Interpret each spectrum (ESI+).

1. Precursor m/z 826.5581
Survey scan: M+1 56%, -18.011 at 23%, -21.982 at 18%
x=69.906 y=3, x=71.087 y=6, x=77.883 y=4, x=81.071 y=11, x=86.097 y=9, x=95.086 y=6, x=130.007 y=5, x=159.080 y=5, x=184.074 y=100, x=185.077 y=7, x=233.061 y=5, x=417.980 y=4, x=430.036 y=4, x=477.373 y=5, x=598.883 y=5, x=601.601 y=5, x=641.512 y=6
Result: Ion formula probably C43H82NNaO10P+. This ion alone may not settle the call. Confidence 0.55. Eluted at 141 s. CE 30.

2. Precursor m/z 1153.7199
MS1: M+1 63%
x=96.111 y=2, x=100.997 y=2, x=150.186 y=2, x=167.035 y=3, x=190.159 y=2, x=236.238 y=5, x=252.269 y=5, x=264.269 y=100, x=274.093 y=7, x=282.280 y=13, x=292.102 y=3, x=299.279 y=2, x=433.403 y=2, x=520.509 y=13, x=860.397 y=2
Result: Composition C57H105N2O21+; not identified further. Eluted at 143 s. CE 30.

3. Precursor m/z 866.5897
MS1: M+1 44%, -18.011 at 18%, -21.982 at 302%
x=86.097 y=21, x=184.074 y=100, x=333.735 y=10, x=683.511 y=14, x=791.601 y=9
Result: Tentatively PC(DiMe(11,3)/DiMe(9,5)), CCCCCc1oc(CCCCCCCCC(=O)OC(COC(=O)CCCCCCCCCCc2oc(CCC)c(C)c2C)COP(=O)(O)OCC[N+](C)(C)C)c(C)c1C or a related isomer (C48H85NO10P, [M]+). Confidence 0.51. Eluted at 140 s. CE 30.

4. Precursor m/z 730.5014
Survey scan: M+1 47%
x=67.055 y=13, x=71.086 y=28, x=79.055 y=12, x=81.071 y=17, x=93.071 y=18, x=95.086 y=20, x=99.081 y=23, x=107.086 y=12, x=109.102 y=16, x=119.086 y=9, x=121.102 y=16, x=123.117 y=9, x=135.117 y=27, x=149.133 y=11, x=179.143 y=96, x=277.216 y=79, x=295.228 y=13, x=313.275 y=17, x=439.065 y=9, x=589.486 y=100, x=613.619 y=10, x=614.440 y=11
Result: C39H73NO9P+; most likely C39H72NO9P as [M+H]+. No structure assigned. Class: Glycerophospholipids. Confidence 0.97. Eluted at 141 s. CE 30.

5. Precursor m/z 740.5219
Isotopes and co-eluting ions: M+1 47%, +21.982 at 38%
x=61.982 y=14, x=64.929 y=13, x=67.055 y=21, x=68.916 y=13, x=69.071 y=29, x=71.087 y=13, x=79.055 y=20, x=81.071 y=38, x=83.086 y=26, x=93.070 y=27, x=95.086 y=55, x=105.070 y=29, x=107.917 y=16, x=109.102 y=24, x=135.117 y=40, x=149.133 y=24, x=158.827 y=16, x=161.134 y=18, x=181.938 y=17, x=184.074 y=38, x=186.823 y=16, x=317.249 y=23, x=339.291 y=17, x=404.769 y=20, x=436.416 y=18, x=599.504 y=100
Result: Composition C41H75NO8P+; not identified further. Class: Glycerophospholipids. Confidence 0.99. Eluted at 141 s. CE 30.

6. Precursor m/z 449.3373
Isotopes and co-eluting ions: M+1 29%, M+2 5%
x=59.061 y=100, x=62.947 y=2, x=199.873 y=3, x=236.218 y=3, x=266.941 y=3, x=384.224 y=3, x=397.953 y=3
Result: Ion formula probably C26H45N2O4+. Confidence 0.59. Eluted at 142 s. CE 30.

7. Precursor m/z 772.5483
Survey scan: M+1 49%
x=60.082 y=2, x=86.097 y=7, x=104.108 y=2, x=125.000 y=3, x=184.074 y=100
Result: Ion formula probably C42H79NO9P+. Class: Glycerophospholipids. Confidence 0.87. Eluted at 141 s. CE 30.

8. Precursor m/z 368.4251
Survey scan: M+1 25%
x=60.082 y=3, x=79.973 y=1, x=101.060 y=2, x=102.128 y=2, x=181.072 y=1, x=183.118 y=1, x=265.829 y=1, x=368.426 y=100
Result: Ion formula probably C25H54N+. Eluted at 141 s. CE 30.

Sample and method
Species: Homo sapiens
Acquired on: Thermo Q Exactive Orbitrap
Extract: methanol
Clinical group: healthy control
Material: whole blood
Method: reversed-phase C18, positive mode
Sample: disease state: Healthy control; chromatography: Reversed phase; Phenomenex Kinetex C18 (30 x 2.1mm,1.7um)
Study: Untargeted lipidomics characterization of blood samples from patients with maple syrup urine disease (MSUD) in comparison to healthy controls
